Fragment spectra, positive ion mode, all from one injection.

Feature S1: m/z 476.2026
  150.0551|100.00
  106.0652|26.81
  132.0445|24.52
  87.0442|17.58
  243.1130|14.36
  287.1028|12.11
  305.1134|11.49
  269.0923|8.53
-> Tentative formulas, best first: C23H30N3O8+ 0.61. The first would be C23H29N3O8 as [M+H]+. Assuming C23H30N3O8+: main product ions: 305.1134 C15H17N2O5+, 287.1028 C15H15N2O4+, 269.0923 C15H13N2O3+, 243.1130 C14H15N2O2+, 150.0551 C8H8NO2+, 132.0445 C8H6NO+, 106.0652 C7H8N+, 87.0442 C4H7O2+. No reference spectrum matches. Elutes at 476 s.

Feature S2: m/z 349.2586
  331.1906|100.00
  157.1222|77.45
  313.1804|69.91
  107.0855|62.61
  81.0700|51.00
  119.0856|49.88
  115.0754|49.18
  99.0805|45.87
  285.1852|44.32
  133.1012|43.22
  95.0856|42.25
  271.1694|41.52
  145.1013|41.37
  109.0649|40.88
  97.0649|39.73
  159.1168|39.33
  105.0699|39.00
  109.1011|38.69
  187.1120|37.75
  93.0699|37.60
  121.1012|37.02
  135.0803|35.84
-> Best ion formula, uncertain: C18H37O6+. This ion alone may not settle the call. Confidence 0.90. Elutes at 512 s.
Fragment ions: 187.1120: C13H15O+ (C5H22O5 lost) | 159.1168: C12H15+ (C6H22O6 lost) | 157.1222: C9H17O2+ (C9H20O4 lost) | 145.1013: C11H13+ | 135.0803: C9H11O+ | 133.1012: C10H13+ | 121.1012: C9H13+ | 119.0856: C9H11+ | 115.0754: C6H11O2+ | 109.1011: C8H13+ | 109.0649: C7H9O+ | 107.0855: C8H11+ | 105.0699: C8H9+ | 99.0805: C6H11O+ | 97.0649: C6H9O+ | 95.0856: C7H11+ | 93.0699: C7H9+ | 81.0700: C6H9+

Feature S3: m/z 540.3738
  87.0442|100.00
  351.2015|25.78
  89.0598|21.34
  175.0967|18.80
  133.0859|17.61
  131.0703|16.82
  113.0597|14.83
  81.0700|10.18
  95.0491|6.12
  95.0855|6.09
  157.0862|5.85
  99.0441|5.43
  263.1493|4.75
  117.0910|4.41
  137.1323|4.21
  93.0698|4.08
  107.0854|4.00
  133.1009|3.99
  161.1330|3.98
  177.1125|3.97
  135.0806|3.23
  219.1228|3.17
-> Best ion formula, uncertain: C26H54NO10+. Confidence 0.66. Elutes at 542 s.
Fragment ions: 351.2015: C16H31O8+ (C10H23NO2 lost) | 263.1493: C12H23O6+ | 175.0967: C8H15O4+ | 157.0862: C8H13O3+ | 137.1323: C10H17+ | 133.0859: C6H13O3+ | 131.0703: C6H11O3+ | 117.0910: C6H13O2+ | 113.0597: C6H9O2+ | 107.0854: C8H11+ | 99.0441: C5H7O2+ | 95.0855: C7H11+ | 95.0491: C6H7O+ | 93.0698: C7H9+ | 89.0598: C4H9O2+ | 87.0442: C4H7O2+ | 81.0700: C6H9+

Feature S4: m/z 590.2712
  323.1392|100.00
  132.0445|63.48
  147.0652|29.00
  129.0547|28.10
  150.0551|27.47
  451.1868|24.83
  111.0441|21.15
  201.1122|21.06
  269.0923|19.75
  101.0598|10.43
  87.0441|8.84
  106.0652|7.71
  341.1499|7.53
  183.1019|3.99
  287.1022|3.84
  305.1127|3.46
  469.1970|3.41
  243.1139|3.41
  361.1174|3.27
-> Small ions: 147.0652 C6H11O4+, 129.0547 C6H9O3+, 111.0441 C6H7O2+, 106.0652 C7H8N+, 101.0598 C5H9O2+, 87.0441 C4H7O2+. Formula: undetermined. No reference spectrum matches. Elutes at 547 s.

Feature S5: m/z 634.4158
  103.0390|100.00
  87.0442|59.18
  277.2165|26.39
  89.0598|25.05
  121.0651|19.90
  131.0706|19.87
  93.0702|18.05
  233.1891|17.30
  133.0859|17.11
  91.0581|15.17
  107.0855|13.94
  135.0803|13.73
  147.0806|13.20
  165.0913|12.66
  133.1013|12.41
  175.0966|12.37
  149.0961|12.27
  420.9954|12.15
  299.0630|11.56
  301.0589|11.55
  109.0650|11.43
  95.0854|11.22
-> [M+NH4]+ of C32H56O11; a weak lead is CCCCCCCCc1ccccc1OCCOCCOCCOCCOCCOCCOCCOCCOCC(=O)O or something close to it. Confidence 0.51. Elutes at 628 s.
Fragment ions: 299.0630: C12H13NO8+• | 277.2165: C18H29O2+ | 233.1891: C16H25O+ | 175.0966: C8H15O4+ | 165.0913: C10H13O2+ | 149.0961: C10H13O+ | 147.0806: C10H11O+ | 135.0803: C9H11O+ | 133.1013: C10H13+ | 133.0859: C6H13O3+ | 131.0706: C6H11O3+ | 121.0651: C8H9O+ | 109.0650: C7H9O+ | 107.0855: C8H11+ | 103.0390: C4H7O3+ | 95.0854: C7H11+ | 93.0702: C7H9+ | 89.0598: C4H9O2+ | 87.0442: C4H7O2+

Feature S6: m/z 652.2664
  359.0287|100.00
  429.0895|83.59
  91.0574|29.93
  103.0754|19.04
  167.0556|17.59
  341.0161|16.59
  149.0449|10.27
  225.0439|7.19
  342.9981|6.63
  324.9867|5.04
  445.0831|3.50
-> Small ions: 149.0449 C5H9O5+, 103.0754 C5H11O2+. Formula: undetermined. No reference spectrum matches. Elutes at 746 s.

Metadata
Source given for the study: environmental samples
MS platform: Q Exactive
Study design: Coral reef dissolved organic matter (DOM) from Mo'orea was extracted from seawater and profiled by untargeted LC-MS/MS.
Material: seawater DOM (PPL extract)
Setting: coral reef, Mo'orea
Method: Q Exactive LC-MS/MS, PPL extract
Study: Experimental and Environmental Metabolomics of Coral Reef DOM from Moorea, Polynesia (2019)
